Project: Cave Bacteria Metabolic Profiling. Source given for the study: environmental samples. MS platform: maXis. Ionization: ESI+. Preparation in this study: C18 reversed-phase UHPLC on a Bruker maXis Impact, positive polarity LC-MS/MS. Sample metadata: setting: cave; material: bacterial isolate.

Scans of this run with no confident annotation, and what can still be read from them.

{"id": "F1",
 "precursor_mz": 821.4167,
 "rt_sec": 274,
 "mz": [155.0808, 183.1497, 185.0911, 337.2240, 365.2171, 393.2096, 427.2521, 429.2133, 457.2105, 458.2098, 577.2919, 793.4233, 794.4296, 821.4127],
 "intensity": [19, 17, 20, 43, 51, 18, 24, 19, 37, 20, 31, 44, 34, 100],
 "label": ["", "C10H19N2O+", "", "", "", "", "", "", "", "", "", "C40H57N8O9+ loss of CO", "", "C41H57N8O10+ (precursor)"]}
Assignment: Ion C41H57N8O10+, likely [M+H]+ of C41H56N8O10; structure open.

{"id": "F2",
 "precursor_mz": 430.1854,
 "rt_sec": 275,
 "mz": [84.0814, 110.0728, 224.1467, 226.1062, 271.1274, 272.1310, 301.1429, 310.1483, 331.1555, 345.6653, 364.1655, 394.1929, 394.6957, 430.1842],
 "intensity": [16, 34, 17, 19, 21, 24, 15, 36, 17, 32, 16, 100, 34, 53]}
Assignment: Precursor loses C5H7NO3 to 301.1429. Fragments with one fitting formula: 84.0814 C5H10N+. No formula scored well. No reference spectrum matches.

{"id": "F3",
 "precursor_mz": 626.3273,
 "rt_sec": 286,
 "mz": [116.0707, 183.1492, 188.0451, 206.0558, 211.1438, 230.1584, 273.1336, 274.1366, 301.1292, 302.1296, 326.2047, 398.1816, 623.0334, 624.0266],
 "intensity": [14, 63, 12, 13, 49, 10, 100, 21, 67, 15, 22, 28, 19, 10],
 "label": ["C5H10NO2+", "C10H19N2O+", "C9H6N3O2+", "C9H8N3O3+", "C11H19N2O2+", "", "", "", "", "", "", "", "", ""]}
Assignment: Ion C31H44N7O7+, likely [M+H]+ of C31H43N7O7; structure open.

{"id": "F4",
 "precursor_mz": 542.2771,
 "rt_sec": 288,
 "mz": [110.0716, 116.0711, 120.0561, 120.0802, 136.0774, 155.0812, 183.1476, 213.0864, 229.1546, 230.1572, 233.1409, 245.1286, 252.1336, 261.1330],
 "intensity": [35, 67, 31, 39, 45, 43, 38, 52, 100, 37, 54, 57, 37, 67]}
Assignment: Fragments with one fitting formula: 116.0711 C5H10NO2+. No formula scored well. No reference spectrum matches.

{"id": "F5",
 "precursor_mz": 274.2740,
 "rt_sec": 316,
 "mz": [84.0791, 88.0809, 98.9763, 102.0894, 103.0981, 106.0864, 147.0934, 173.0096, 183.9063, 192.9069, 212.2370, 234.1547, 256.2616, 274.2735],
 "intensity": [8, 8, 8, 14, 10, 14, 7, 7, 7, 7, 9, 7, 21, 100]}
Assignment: Tentative composition C16H36NO2+.

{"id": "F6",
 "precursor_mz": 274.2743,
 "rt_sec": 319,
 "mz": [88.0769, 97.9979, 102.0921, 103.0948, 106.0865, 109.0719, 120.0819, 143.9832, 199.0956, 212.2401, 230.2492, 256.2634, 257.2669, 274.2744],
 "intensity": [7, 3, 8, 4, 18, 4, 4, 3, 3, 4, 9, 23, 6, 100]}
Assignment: Tentative composition C16H36NO2+.

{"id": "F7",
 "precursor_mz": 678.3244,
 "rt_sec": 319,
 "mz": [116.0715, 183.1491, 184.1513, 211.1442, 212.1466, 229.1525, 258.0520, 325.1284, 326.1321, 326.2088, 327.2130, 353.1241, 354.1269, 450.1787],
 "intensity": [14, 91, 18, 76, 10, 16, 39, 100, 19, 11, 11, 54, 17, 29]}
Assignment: Fragments with one fitting formula: 116.0715 C5H10NO2+. No formula scored well. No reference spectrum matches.

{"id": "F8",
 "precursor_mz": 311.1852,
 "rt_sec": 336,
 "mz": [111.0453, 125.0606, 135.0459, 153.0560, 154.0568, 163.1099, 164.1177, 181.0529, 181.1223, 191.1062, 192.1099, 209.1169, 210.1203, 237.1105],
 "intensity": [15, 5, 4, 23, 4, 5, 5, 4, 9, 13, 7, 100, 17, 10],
 "label": ["C6H7O2+", "C7H9O2+", "C8H7O2+", "C8H9O3+", "", "C11H15O+", "", "", "C11H17O2+", "C12H15O2+", "", "C12H17O3+", "", "C13H17O4+ loss of C4H10O"]}
Assignment: Ion C17H27O5+, likely [M+H]+ of C17H26O5; structure open.

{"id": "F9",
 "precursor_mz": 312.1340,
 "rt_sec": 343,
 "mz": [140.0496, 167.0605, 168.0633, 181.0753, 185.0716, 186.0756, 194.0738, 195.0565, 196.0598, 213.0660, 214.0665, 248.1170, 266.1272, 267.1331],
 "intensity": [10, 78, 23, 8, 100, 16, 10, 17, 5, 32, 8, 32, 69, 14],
 "label": ["C10H6N+", "C11H7N2+", "", "C12H9N2+", "C11H9N2O+", "", "", "C12H7N2O+", "", "C12H9N2O2+ loss of C5H9NO", "", "C16H14N3+ loss of CH2O2 + H2O", "C16H16N3O+ loss of CH2O2", ""]}
Assignment: [M+H]+ of C17H17N3O3; best candidate, uncertain: CC(C)C(NC(=O)c1cc2c(cn1)[nH]c1ccccc12)C(=O)O.
Candidates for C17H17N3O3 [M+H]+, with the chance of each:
CC(C)C(NC(=O)c1cc2c(cn1)[nH]c1ccccc12)C(=O)O: 0.57
CC(C)C(NC(=O)c1nccc2c1[nH]c1ccccc12)C(=O)O (in silico): 0.05
not listed: 0.38

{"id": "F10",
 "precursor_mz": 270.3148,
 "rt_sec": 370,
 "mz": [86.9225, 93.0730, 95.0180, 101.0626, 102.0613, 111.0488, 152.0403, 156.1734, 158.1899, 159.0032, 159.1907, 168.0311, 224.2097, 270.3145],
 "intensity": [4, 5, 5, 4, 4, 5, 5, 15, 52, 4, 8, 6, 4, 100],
 "label": ["", "", "", "", "", "", "", "C10H22N+", "C10H24N+", "", "", "", "", "C18H40N+ (precursor)"]}
Assignment: Tentative composition C18H40N+. Likely class: Organonitrogen compounds.

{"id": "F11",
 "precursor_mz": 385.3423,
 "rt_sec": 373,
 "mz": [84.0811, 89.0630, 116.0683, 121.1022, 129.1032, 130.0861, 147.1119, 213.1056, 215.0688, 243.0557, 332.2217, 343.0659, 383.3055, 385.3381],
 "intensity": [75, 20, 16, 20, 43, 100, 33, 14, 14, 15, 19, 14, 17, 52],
 "label": ["C5H10N+", "", "", "C9H13+", "C6H13N2O+", "C6H12NO2+", "C6H15N2O2+", "", "", "", "", "", "", ""]}
Assignment: Tentative composition C22H45N2O3+. Likely class: Carboxylic acids and derivatives.
Candidates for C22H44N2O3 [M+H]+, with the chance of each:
Lys-C16:0, CCCCCCCCCCCCCCCC(=O)NC(CCCCN)C(=O)O: 0.14
2-amino-6-(hexadecanoylamino)hexanoic acid, CCCCCCCCCCCCCCCC(=O)NCCCCC(N)C(=O)O: 0.12
not listed: 0.74

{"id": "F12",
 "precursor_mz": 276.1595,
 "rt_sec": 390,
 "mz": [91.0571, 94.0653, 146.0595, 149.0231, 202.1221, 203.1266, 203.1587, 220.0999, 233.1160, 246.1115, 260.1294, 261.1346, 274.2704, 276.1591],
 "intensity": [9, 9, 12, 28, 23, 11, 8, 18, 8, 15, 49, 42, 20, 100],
 "label": ["", "C6H8N+", "C9H8NO+", "C8H5O3+", "C13H16NO+ loss of C3H6O2", "", "", "", "C14H17O3+ loss of C2H5N", "C14H16NO3+ loss of C2H6", "C15H18NO3+ loss of CH4", "", "", "C16H22NO3+ (precursor)"]}
Assignment: Tentative composition C16H22NO3+.

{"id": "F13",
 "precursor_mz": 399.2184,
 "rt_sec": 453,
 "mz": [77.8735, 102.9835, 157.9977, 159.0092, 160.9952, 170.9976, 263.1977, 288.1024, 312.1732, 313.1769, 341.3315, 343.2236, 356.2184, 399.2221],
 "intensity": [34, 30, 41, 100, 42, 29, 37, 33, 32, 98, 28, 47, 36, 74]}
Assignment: Tentative composition C24H31O5+. This scan alone may not settle the call.

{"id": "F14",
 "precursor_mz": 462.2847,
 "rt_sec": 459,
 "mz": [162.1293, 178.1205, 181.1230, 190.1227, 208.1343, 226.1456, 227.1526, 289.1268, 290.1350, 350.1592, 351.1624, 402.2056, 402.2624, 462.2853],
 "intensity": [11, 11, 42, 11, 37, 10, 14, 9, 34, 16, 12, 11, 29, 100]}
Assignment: Precursor loses C2H4O2 to 402.2624. No formula scored well. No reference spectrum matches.

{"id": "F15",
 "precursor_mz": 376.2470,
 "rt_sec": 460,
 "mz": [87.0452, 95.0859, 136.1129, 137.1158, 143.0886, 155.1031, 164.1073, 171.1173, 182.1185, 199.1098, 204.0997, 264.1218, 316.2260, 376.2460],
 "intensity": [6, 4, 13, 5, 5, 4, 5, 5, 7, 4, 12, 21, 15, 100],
 "label": ["C4H7O2+", "C7H11+", "C9H14N+", "", "", "C7H16NaO2+", "C10H14NO+", "C13H15+", "C10H16NO2+", "", "", "C12H19NNaO4+", "C18H31NNaO2+ loss of C2H4O2", "C20H35NNaO4+ (precursor)"]}
Assignment: Tentative composition C20H35NNaO4+. This scan alone may not settle the call.

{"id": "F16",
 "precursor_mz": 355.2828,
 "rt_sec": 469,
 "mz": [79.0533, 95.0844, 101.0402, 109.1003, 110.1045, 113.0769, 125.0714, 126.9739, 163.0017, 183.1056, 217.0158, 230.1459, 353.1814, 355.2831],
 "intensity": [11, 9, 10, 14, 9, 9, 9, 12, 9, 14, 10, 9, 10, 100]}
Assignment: Tentative composition C21H39O4+. This ion alone may not settle the call.

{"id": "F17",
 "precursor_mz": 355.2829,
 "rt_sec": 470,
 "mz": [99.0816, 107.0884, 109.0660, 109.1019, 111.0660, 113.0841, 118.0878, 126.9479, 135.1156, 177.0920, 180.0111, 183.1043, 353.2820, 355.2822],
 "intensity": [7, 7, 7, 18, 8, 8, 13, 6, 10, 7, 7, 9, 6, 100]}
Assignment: Tentative composition C21H39O4+. This ion alone may not settle the call.

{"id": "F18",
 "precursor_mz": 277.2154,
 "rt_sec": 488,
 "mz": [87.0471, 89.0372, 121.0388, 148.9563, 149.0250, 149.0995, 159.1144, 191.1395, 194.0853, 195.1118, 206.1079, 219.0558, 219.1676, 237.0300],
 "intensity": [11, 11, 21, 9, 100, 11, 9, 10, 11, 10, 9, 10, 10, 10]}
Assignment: Tentative composition C16H30NaO2+. This ion alone may not settle the call. Some main peaks are unassigned, so the spectrum may be mixed.

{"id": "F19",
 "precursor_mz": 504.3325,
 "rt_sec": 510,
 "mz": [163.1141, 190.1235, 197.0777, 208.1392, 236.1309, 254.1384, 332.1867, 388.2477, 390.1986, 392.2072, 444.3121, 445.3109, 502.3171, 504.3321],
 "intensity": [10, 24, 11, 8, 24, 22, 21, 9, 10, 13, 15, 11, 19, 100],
 "label": ["", "C12H16NO+", "C8H14NaO4+", "", "C13H18NO3+", "", "C17H27NNaO4+", "C21H35NNaO4+", "", "C19H31NNaO6+", "", "", "", "C27H47NNaO6+ (precursor)"]}
Assignment: Ion C27H47NNaO6+, likely [M+Na]+ of C27H47NO6; structure open. This scan alone may not settle the call.

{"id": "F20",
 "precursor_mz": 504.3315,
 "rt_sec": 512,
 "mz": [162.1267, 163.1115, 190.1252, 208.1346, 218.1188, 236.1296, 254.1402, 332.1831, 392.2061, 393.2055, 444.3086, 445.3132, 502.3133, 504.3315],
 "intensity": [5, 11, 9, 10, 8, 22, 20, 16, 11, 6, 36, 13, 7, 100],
 "label": ["", "C11H15O+", "", "C12H18NO2+", "C13H16NO2+", "C13H18NO3+", "C13H20NO4+", "C17H27NNaO4+", "C19H31NNaO6+", "", "C25H43NNaO4+ loss of C2H4O2", "", "", "C27H47NNaO6+ (precursor)"]}
Assignment: Tentative composition C27H47NNaO6+.

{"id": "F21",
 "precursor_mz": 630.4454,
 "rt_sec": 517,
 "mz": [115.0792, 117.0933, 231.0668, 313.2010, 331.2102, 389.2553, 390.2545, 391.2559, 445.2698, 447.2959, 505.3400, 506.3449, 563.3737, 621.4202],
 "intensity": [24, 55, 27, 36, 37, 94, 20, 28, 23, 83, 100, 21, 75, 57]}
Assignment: No formula scored well. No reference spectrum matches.

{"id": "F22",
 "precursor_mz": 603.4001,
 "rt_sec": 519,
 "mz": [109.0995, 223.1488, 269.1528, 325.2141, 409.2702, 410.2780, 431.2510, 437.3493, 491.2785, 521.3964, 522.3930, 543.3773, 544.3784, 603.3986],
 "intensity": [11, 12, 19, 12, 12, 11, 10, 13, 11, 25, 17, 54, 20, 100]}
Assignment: Precursor loses C2H4O2 to 543.3773. Candidate ion formulas, none certain: C34H55N2O7+ (score 0.09, explains 88%). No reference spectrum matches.

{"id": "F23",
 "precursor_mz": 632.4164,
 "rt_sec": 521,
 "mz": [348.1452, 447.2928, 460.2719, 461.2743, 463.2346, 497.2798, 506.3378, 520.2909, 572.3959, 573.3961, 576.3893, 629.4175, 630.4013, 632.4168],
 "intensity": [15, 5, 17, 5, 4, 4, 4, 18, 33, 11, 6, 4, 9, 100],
 "label": ["C16H23NNaO6+", "", "C24H39NNaO6+", "", "C23H36NaO8+", "", "", "C26H43NNaO8+", "", "", "", "", "", "C34H59NNaO8+ (precursor)"]}
Assignment: Tentative composition C34H59NNaO8+. This scan alone may not settle the call.

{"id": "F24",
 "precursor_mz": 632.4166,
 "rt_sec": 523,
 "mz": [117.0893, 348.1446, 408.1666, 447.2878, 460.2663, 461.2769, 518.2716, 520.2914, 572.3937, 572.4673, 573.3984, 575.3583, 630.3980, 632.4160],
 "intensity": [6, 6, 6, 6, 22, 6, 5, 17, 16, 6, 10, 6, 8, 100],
 "label": ["C6H13O2+", "C16H23NNaO6+", "C18H27NNaO8+", "C21H44NaO8+", "C24H39NNaO6+", "", "C26H41NNaO8+", "C26H43NNaO8+", "C32H55NNaO6+ loss of C2H4O2", "", "", "C31H52NaO8+ loss of C3H7N", "", "C34H59NNaO8+ (precursor)"]}
Assignment: Tentative composition C34H59NNaO8+. This scan alone may not settle the call.

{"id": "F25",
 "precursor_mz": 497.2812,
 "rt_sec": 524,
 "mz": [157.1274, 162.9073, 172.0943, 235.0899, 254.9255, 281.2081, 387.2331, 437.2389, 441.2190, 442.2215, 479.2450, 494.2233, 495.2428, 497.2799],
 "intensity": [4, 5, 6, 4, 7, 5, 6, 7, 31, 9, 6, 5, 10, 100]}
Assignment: Tentative composition C28H43NaO4P+. This ion alone may not settle the call.

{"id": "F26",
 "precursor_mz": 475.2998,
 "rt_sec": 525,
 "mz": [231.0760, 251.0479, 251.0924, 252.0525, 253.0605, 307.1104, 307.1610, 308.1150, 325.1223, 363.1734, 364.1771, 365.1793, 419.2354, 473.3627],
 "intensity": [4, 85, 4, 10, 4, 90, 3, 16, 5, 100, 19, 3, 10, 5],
 "label": ["", "", "", "", "", "C16H20O4P+", "", "", "", "C20H28O4P+", "", "", "C24H36O4P+ loss of C4H8", ""]}
Assignment: Ion C28H44O4P+, likely [M+H]+ of C28H43O4P; structure open. Likely class: Organic phosphoric acids and derivatives.
Candidates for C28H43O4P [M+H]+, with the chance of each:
bis(2,4-ditert-butylphenyl) hydrogen phosphate, CC(C)(C)c1ccc(OP(=O)(O)Oc2ccc(C(C)(C)C)cc2C(C)(C)C)c(C(C)(C)C)c1: 0.30
bis(2,6-ditert-butylphenyl) hydrogen phosphate, CC(C)(C)c1cccc(C(C)(C)C)c1OP(=O)(O)Oc1c(C(C)(C)C)cccc1C(C)(C)C: 0.07
CC(C)(C)CC(C)(C)c1ccc(OP(=O)(O)Oc2ccc(C(C)(C)CC(C)(C)C)cc2)cc1: 0.04
bis(3,5-ditert-butylphenyl) hydrogen phosphate, CC(C)(C)c1cc(OP(=O)(O)Oc2cc(C(C)(C)C)cc(C(C)(C)C)c2)cc(C(C)(C)C)c1: 0.03
not listed: 0.56

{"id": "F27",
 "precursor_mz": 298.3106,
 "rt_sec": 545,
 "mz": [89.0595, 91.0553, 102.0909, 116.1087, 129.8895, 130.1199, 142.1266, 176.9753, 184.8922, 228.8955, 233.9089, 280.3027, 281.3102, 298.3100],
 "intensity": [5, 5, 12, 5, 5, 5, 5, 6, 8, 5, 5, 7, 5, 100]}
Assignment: Tentative composition C19H40NO+.

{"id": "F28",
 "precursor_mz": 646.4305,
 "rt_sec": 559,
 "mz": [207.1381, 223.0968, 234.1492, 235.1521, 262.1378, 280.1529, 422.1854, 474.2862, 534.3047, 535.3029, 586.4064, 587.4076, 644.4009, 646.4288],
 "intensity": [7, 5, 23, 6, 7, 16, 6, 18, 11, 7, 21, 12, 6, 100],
 "label": ["", "", "", "", "", "", "", "C25H41NNaO6+", "C27H45NNaO8+", "", "C33H57NNaO6+ loss of C2H4O2", "", "", "C35H61NNaO8+ (precursor)"]}
Assignment: Tentative composition C35H61NNaO8+. This scan alone may not settle the call.

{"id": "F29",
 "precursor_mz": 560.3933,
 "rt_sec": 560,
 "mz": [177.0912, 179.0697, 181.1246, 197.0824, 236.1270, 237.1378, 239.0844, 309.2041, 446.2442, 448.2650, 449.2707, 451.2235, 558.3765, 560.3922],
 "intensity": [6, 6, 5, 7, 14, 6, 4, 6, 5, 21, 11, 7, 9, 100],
 "label": ["C11H13O2+", "", "", "C10H13O4+", "", "", "", "", "", "C23H39NNaO6+", "", "", "", "C31H55NNaO6+ (precursor)"]}
Assignment: Tentative composition C31H55NNaO6+. This scan alone may not settle the call.
